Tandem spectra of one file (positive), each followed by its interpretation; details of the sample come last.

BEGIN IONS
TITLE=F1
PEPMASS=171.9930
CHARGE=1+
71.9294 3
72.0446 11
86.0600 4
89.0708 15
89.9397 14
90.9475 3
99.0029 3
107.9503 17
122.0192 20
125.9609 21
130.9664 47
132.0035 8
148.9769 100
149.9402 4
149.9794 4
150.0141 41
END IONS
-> Likely inorganic or metal-containing ion. Elutes at 130 s.

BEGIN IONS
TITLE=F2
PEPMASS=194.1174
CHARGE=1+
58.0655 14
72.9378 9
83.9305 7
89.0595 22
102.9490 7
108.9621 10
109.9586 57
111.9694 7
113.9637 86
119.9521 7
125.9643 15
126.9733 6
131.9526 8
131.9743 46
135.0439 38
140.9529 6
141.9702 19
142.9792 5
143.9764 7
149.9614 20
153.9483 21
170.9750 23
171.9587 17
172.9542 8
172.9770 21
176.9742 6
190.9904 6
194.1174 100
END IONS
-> Likely inorganic or metal-containing ion. Elutes at 131 s.

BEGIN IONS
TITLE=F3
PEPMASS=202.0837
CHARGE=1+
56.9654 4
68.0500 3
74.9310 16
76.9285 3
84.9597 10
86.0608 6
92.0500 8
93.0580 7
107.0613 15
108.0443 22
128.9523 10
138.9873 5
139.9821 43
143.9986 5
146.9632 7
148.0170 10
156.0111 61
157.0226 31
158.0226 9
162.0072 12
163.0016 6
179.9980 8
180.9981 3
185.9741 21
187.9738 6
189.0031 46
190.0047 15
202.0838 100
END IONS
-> Ion formula C10H13NNaO2+; adduct and structure open. Another ion of the same compound would help confirm this. Much of the strong signal is not assigned to this ion. Elutes at 134 s.

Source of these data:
Acquired on: Q Exactive
Preparation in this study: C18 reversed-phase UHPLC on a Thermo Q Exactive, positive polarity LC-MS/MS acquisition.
Method: C18 RP-UHPLC, positive mode, Q Exactive
Run type: standard
Dataset: ONR HumanStudy
Tags: Sleep
